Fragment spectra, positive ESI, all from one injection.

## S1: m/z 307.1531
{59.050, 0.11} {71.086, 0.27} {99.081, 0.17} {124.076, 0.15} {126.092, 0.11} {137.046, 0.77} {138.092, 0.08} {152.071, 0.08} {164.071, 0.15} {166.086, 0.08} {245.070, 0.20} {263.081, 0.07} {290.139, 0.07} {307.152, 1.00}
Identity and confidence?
Best ion formula, uncertain: C15H24NaO5+. Retention 184 s.

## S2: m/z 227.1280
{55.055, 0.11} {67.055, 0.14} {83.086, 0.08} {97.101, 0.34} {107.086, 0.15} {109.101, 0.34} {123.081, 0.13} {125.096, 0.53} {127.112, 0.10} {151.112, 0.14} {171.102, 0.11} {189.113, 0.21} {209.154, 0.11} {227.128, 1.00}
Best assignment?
Ion C12H19O4+, likely [M+H]+ of C12H18O4; structure open. Estimated probability 0.74. Retention 176 s.
Peak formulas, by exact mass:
  55.055 = C4H7+ (loss of C8H12O4)
  67.055 = C5H7+ (loss of C7H12O4)
  83.086 = C6H11+ (loss of C6H8O4)
  97.101 = C7H13+ (loss of C5H6O4)
  107.086 = C8H11+ (loss of C4H8O4)
  109.101 = C8H13+ (loss of C4H6O4)
  123.081 = C8H11O+ (loss of C4H8O3)
  125.096 = C8H13O+ (loss of C4H6O3)
  127.112 = C8H15O+ (loss of C4H4O3)
  151.112 = C10H15O+ (loss of C2H4O3)
  171.102 = C9H15O3+ (loss of C3H4O)
  189.113 = C9H17O4+ (loss of C3H2)
  227.128 = precursor

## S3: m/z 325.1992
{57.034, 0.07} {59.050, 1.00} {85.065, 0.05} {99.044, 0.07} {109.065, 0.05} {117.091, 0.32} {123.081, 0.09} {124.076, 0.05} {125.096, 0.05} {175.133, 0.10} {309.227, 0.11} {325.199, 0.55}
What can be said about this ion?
Fragments with one fitting formula: 123.081 C8H11O+, 117.091 C6H13O2+, 99.044 C5H7O2+, 85.065 C5H9O+, 59.050 C3H7O+, 57.034 C3H5O+. No formula scored well. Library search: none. Retention 186 s.

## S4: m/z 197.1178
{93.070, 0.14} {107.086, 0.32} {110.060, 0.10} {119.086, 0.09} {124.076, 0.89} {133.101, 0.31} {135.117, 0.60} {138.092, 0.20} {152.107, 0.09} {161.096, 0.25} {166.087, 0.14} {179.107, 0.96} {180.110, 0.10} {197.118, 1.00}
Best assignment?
Likely Loliolide, CC1(C)CC(O)CC2(C)OC(=O)C=C12 (C11H16O3, [M+H]+). Likely class: Benzofurans. Estimated probability 0.80. Retention 172 s.
Chance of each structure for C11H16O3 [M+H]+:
  Loliolide, CC1(C)CC(O)CC2(C)OC(=O)C=C12, p=0.80
  none of these, p=0.20
Peak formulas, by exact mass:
  93.070 = C7H9+ (loss of C4H8O3)
  107.086 = C8H11+ (loss of C3H6O3)
  119.086 = C9H11+ (loss of C2H6O3)
  133.101 = C10H13+ (loss of CH2O2 + H2O)
  135.117 = C10H15+ (loss of CH2O3)
  161.096 = C11H13O+ (loss of 2 H2O)
  179.107 = C11H15O2+ (loss of H2O)
  197.118 = precursor

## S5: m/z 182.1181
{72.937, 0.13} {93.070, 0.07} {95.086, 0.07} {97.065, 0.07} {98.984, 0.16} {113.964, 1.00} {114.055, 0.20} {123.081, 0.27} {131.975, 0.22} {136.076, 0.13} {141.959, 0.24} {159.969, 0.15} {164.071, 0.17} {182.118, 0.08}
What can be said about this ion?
Best ion formula, uncertain: C10H16NO2+. A better scan would help confirm this. Much of the strong signal is not assigned to this ion. Retention 185 s.

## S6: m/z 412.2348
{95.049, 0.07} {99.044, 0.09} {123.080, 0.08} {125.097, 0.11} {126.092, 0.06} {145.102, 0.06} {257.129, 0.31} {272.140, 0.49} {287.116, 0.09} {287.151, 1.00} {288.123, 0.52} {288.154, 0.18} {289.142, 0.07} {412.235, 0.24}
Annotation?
Best ion formula, uncertain: C22H30N5O3+. Estimated probability 0.59. Retention 180 s.
Peak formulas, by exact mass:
  95.049 = C6H7O+
  99.044 = C5H7O2+
  123.080 = C8H11O+
  125.097 = C8H13O+
  126.092 = C7H12NO+
  145.102 = C11H13+
  257.129 = C15H17N2O2+ (loss of C7H13N3O)
  272.140 = C15H18N3O2+ (loss of C7H12N2O)
  287.151 = C15H19N4O2+ (loss of C7H11NO)
  412.235 = precursor

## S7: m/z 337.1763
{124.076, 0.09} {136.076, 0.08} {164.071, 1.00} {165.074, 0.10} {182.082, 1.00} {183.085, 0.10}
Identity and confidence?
Ion C17H25N2O5+, likely [M+H]+ of C17H24N2O5; structure open. A better scan would help confirm this. Estimated probability 0.76. Retention 177 s.
Peak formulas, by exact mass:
  124.076 = C7H10NO+
  136.076 = C8H10NO+
  164.071 = C9H10NO2+ (loss of C8H15NO3)
  182.082 = C9H12NO3+ (loss of C8H13NO2)

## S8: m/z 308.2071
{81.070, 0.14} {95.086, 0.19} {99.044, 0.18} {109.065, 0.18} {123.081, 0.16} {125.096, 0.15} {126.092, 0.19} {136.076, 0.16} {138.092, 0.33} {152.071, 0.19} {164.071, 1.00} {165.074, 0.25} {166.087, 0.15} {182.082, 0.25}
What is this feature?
Best ion formula, uncertain: C14H30NO6+. A better scan would help confirm this. Estimated probability 0.76. Retention 178 s.
Peak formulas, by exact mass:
  81.070 = C6H9+
  95.086 = C7H11+
  99.044 = C5H7O2+
  109.065 = C7H9O+ (loss of C7H21NO5)
  123.081 = C8H11O+ (loss of C6H19NO5)
  125.096 = C8H13O+ (loss of C6H17NO5)
  152.071 = C8H10NO2+ (loss of C6H20O4)
  164.071 = C9H10NO2+ (loss of C5H20O4)
  166.087 = C9H12NO2+ (loss of C5H18O4)

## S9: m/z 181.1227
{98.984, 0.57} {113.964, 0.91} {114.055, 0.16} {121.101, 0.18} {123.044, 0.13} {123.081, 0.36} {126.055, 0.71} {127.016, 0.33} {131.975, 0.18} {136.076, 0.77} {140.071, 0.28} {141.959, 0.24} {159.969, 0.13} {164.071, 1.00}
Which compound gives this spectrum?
Ion C11H17O2+, likely [M+H]+ of C11H16O2; structure open. Much of the strong signal is not assigned to this ion. Retention 184 s.

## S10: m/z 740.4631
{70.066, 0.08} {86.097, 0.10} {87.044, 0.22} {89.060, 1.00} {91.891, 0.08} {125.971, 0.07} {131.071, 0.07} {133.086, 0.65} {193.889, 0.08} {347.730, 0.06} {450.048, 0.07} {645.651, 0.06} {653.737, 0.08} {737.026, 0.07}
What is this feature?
Tentatively HO-PEG16-OH, OCCOCCOCCOCCOCCOCCOCCOCCOCCOCCOCCOCCOCCOCCOCCOCCO (C32H66O17, [M+NH4]+). Estimated probability 0.63. Retention 177 s.
Chance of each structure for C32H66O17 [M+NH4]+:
  HO-PEG16-OH, OCCOCCOCCOCCOCCOCCOCCOCCOCCOCCOCCOCCOCCOCCOCCOCCO, p=0.63
  none of these, p=0.37
Peak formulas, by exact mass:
  87.044 = C4H7O2+
  89.060 = C4H9O2+
  131.071 = C6H11O3+
  133.086 = C6H13O3+

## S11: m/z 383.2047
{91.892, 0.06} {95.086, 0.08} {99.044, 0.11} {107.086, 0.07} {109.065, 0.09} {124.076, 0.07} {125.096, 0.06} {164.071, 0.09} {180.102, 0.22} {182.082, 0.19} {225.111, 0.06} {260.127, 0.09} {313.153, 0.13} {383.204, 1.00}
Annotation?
Fragments with one fitting formula: 125.096 C8H13O+, 124.076 C7H10NO+, 109.065 C7H9O+, 107.086 C8H11+, 99.044 C5H7O2+, 95.086 C7H11+. Tentative formulas, best first: C14H32N4O6P+, score 0.22. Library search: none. Retention 181 s.

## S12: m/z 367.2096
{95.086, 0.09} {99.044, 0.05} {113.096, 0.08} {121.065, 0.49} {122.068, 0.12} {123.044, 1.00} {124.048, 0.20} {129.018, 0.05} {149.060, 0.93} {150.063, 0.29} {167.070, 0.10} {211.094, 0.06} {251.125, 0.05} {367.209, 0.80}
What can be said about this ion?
Best ion formula, uncertain: C18H32NaO6+. A better scan would help confirm this. Estimated probability 0.75. Retention 181 s.
Peak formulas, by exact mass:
  95.086 = C7H11+
  99.044 = C5H7O2+
  113.096 = C7H13O+
  121.065 = C8H9O+
  123.044 = C7H7O2+
  129.018 = C5H5O4+
  149.060 = C9H9O2+
  167.070 = C9H11O3+
  211.094 = C9H16NaO4+ (loss of C9H16O2)
  251.125 = C12H20NaO4+ (loss of C6H12O2)
  367.209 = precursor

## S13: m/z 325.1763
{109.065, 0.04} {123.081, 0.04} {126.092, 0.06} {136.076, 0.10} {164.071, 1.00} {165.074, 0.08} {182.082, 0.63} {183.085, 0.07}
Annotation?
Best ion formula, uncertain: C16H25N2O5+. This ion alone may not settle the call. Estimated probability 0.65. Retention 175 s.
Peak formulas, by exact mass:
  109.065 = C7H9O+
  123.081 = C8H11O+
  126.092 = C7H12NO+ (loss of C9H13NO4)
  136.076 = C8H10NO+ (loss of C8H15NO4)
  164.071 = C9H10NO2+ (loss of C7H15NO3)
  182.082 = C9H12NO3+ (loss of C7H13NO2)

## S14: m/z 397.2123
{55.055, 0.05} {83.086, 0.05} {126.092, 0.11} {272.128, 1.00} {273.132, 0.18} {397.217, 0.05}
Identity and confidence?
Best ion formula, uncertain: C23H29N2O4+. Estimated probability 0.67. Retention 184 s.
Peak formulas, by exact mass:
  55.055 = C4H7+
  83.086 = C6H11+
  126.092 = C7H12NO+
  272.128 = C16H18NO3+ (loss of C7H11NO)
  397.217 = precursor

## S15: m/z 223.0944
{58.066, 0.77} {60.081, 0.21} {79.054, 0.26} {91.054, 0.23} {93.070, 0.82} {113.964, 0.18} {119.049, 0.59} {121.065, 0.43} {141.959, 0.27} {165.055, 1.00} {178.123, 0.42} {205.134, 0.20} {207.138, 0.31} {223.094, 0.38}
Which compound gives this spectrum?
Ion C10H16NaO4+, likely [M+Na]+ of C10H16O4; structure open. Retention 176 s.

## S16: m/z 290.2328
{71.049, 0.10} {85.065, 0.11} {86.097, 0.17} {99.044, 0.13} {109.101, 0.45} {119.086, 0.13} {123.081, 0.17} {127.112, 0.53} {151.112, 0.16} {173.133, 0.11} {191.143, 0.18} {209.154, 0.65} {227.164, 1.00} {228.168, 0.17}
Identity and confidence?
Ion C15H32NO4+, likely [M+NH4]+ of C15H28O4; structure open. Estimated probability 0.84. Retention 175 s.
Peak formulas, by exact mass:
  71.049 = C4H7O+
  85.065 = C5H9O+
  99.044 = C5H7O2+ (loss of C10H25NO2)
  109.101 = C8H13+ (loss of C7H19NO4)
  119.086 = C9H11+ (loss of C6H21NO4)
  123.081 = C8H11O+ (loss of C7H21NO3)
  127.112 = C8H15O+ (loss of C7H17NO3)
  151.112 = C10H15O+ (loss of C5H17NO3)
  173.133 = C13H17+ (loss of C2H15NO4)
  191.143 = C13H19O+ (loss of C2H13NO3)
  209.154 = C13H21O2+ (loss of C2H11NO2)
  227.164 = C13H23O3+ (loss of C2H9NO)

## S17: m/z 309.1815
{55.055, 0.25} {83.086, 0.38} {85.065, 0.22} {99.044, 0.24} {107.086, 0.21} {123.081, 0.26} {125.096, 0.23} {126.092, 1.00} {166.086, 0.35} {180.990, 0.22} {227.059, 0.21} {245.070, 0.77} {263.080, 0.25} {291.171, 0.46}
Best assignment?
Ion C16H25N2O4+, likely [M+H]+ of C16H24N2O4; structure open. A better scan would help confirm this. Estimated probability 0.74. Retention 183 s.
Peak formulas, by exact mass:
  55.055 = C4H7+
  83.086 = C6H11+
  85.065 = C5H9O+
  99.044 = C5H7O2+
  107.086 = C8H11+
  123.081 = C8H11O+ (loss of C8H14N2O3)
  125.096 = C8H13O+ (loss of C8H12N2O3)
  126.092 = C7H12NO+ (loss of C9H13NO3)
  166.086 = C9H12NO2+ (loss of C7H13NO2)
  291.171 = C16H23N2O3+ (loss of H2O)

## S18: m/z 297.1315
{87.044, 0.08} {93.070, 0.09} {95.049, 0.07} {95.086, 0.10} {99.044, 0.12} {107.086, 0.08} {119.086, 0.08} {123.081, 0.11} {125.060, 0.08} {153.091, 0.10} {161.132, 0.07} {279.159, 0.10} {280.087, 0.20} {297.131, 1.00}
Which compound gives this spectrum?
Ion C13H22NaO6+, likely [M+Na]+ of C13H22O6; structure open. A better scan would help confirm this. Estimated probability 0.85. Retention 185 s.
Peak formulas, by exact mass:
  87.044 = C4H7O2+
  93.070 = C7H9+
  95.049 = C6H7O+
  95.086 = C7H11+
  99.044 = C5H7O2+ (loss of C8H15NaO4)
  107.086 = C8H11+ (loss of C5H11NaO6)
  119.086 = C9H11+ (loss of C4H11NaO6)
  123.081 = C8H11O+ (loss of C5H11NaO5)
  125.060 = C7H9O2+ (loss of C6H13NaO4)
  153.091 = C9H13O2+ (loss of C4H9NaO4)
  161.132 = C12H17+ (loss of CH5NaO6)
  297.131 = precursor

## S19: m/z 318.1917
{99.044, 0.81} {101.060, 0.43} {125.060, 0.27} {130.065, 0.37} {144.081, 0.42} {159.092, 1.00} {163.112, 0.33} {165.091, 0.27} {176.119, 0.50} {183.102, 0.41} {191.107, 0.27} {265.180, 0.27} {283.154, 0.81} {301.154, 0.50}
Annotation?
Composition C15H28NO6+; not identified further. A better scan would help confirm this. Estimated probability 0.96. Retention 186 s.
Peak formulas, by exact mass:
  99.044 = C5H7O2+
  101.060 = C5H9O2+
  125.060 = C7H9O2+ (loss of C8H19NO4)
  163.112 = C11H15O+ (loss of C4H13NO5)
  165.091 = C10H13O2+ (loss of C5H15NO4)
  183.102 = C10H15O3+ (loss of C5H13NO3)
  191.107 = C12H15O2+ (loss of C3H13NO4)
  283.154 = C15H23O5+ (loss of H2O + NH3)

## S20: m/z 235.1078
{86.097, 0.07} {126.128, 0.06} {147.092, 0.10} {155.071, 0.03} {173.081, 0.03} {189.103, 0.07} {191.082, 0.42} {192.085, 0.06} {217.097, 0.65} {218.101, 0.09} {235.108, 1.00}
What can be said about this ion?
Tentatively 4-(2-hydroxyethyl)-6,7-dimethyl-1H-quinoxaline-2,3-dione, Cc1cc2[nH]c(=O)c(=O)n(CCO)c2cc1C (C12H14N2O3, [M+H]+). Estimated probability 0.53. Retention 167 s.
Chance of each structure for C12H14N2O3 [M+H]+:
  4-(2-hydroxyethyl)-6,7-dimethyl-1H-quinoxaline-2,3-dione, Cc1cc2[nH]c(=O)c(=O)n(CCO)c2cc1C, p=0.53
  none of these, p=0.47
Peak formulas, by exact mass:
  147.092 = C9H11N2+ (loss of C3H4O3)
  155.071 = C8H11O3+ (loss of C4H4N2)
  189.103 = C11H13N2O+ (loss of CH2O2)
  191.082 = C10H11N2O2+ (loss of C2H4O)
  217.097 = C12H13N2O2+ (loss of H2O)
  235.108 = precursor

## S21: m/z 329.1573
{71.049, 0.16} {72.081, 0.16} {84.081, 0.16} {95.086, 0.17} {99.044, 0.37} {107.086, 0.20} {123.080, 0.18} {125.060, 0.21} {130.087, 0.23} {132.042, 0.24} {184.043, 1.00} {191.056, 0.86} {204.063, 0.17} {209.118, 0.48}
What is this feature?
Fragments with one fitting formula: 130.087 C6H12NO2+, 125.060 C7H9O2+, 123.080 C8H11O+, 107.086 C8H11+, 99.044 C5H7O2+, 95.086 C7H11+, 84.081 C5H10N+, 72.081 C4H10N+, 71.049 C4H7O+. No formula scored well. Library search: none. Retention 174 s.

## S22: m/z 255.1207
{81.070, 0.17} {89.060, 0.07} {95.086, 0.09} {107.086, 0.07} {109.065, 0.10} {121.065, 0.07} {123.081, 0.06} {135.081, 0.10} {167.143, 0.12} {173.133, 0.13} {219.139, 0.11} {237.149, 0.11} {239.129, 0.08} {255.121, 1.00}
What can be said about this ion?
Ion C11H20NaO5+, likely [M+Na]+ of C11H20O5; structure open. Estimated probability 0.74. Retention 179 s.
Peak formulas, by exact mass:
  81.070 = C6H9+ (loss of C5H11NaO5)
  89.060 = C4H9O2+ (loss of C7H11NaO3)
  95.086 = C7H11+ (loss of C4H9NaO5)
  107.086 = C8H11+ (loss of C3H9NaO5)
  109.065 = C7H9O+ (loss of C4H11NaO4)
  121.065 = C8H9O+ (loss of C3H11NaO4)
  123.081 = C8H11O+ (loss of C3H9NaO4)
  135.081 = C9H11O+ (loss of C2H9NaO4)
  255.121 = precursor

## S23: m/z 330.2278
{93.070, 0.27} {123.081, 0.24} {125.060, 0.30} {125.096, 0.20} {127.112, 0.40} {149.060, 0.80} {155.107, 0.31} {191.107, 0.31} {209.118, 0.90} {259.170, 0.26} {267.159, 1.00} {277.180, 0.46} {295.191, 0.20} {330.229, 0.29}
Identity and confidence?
Best ion formula, uncertain: C17H32NO5+. Estimated probability 0.61. Retention 180 s.
Peak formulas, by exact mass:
  93.070 = C7H9+
  123.081 = C8H11O+
  125.060 = C7H9O2+
  125.096 = C8H13O+
  127.112 = C8H15O+
  149.060 = C9H9O2+ (loss of C8H23NO3)
  155.107 = C9H15O2+ (loss of C8H17NO3)
  259.170 = C17H23O2+ (loss of H9NO3)
  267.159 = C15H23O4+ (loss of C2H9NO)
  277.180 = C17H25O3+ (loss of 2 H2O + NH3)
  295.191 = C17H27O4+ (loss of H2O + NH3)
  330.229 = precursor

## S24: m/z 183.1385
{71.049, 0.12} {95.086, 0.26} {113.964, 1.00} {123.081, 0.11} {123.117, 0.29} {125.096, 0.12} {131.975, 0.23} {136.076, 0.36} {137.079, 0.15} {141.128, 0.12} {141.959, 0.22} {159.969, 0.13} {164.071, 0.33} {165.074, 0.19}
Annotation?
Ion C11H19O2+, likely [M+H]+ of C11H18O2; structure open. Much of the strong signal is not assigned to this ion. Retention 173 s.

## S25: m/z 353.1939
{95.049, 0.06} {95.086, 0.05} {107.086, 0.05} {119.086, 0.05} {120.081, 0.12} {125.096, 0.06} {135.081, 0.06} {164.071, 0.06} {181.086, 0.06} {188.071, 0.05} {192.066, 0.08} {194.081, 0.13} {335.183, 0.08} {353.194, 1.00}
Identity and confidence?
Mass differences fit H2O to 335.183. Fragments with one fitting formula: 135.081 C9H11O+, 125.096 C8H13O+, 120.081 C8H10N+, 119.086 C9H11+, 107.086 C8H11+, 95.086 C7H11+, 95.049 C6H7O+. No formula scored well. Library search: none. Retention 172 s.

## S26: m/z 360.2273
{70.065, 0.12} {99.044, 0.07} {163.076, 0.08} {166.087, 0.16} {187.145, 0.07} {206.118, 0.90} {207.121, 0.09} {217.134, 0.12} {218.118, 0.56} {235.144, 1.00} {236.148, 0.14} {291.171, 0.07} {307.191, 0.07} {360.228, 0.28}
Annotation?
Best ion formula, uncertain: C20H30N3O3+. Estimated probability 0.73. Retention 182 s.
Peak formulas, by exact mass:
  70.065 = C4H8N+
  99.044 = C5H7O2+
  163.076 = C10H11O2+ (loss of C10H19N3O)
  166.087 = C9H12NO2+ (loss of C11H18N2O)
  187.145 = C9H19N2O2+ (loss of C11H11NO)
  206.118 = C12H16NO2+ (loss of C8H14N2O)
  217.134 = C13H17N2O+ (loss of C7H13NO2)
  218.118 = C13H16NO2+ (loss of C7H14N2O)
  235.144 = C13H19N2O2+ (loss of C7H11NO)
  291.171 = C16H23N2O3+ (loss of C4H7N)
  360.228 = precursor

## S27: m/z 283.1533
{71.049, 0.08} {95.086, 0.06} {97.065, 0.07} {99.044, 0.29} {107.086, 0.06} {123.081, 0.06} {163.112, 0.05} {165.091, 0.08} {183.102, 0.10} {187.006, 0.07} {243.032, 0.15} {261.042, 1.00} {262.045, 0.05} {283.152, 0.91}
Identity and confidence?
Fragments with one fitting formula: 163.112 C11H15O+, 123.081 C8H11O+, 107.086 C8H11+, 99.044 C5H7O2+, 97.065 C6H9O+, 95.086 C7H11+, 71.049 C4H7O+. No formula scored well. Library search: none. Retention 183 s.

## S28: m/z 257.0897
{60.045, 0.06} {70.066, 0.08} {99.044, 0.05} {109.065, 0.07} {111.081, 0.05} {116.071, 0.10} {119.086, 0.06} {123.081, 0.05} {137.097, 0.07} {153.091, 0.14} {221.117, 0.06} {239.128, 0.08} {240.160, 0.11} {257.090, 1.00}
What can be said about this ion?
Ion C12H14N2NaO3+, likely [M+Na]+ of C12H14N2O3; structure open. Estimated probability 0.74. Retention 168 s.
Peak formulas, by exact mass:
  60.045 = C2H6NO+ (loss of C10H8NNaO2)
  70.066 = C4H8N+ (loss of C8H6NNaO3)
  99.044 = C5H7O2+ (loss of C7H7N2NaO)
  109.065 = C7H9O+ (loss of C5H5N2NaO2)
  111.081 = C7H11O+ (loss of C5H3N2NaO2)
  116.071 = C5H10NO2+ (loss of C7H4NNaO)
  119.086 = C9H11+ (loss of C3H3N2NaO3)
  123.081 = C8H11O+ (loss of C4H3N2NaO2)
  137.097 = C9H13O+ (loss of C3HN2NaO2)
  153.091 = C9H13O2+ (loss of C3HN2NaO)
  257.090 = precursor

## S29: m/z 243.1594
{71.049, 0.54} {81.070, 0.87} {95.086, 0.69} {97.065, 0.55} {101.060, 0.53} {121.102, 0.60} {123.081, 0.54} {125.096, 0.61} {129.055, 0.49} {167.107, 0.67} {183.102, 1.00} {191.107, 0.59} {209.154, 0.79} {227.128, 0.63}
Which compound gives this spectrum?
Fragments with one fitting formula: 129.055 C6H9O3+, 125.096 C8H13O+, 123.081 C8H11O+, 121.102 C9H13+, 101.060 C5H9O2+, 97.065 C6H9O+, 95.086 C7H11+, 81.070 C6H9+, 71.049 C4H7O+. No formula scored well. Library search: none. Retention 181 s.

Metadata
Source: Homo sapiens
Acquired on: Q Exactive
Study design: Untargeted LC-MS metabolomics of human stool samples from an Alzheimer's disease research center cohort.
Material: stool
Project: U19 Stanford ADRC Samples
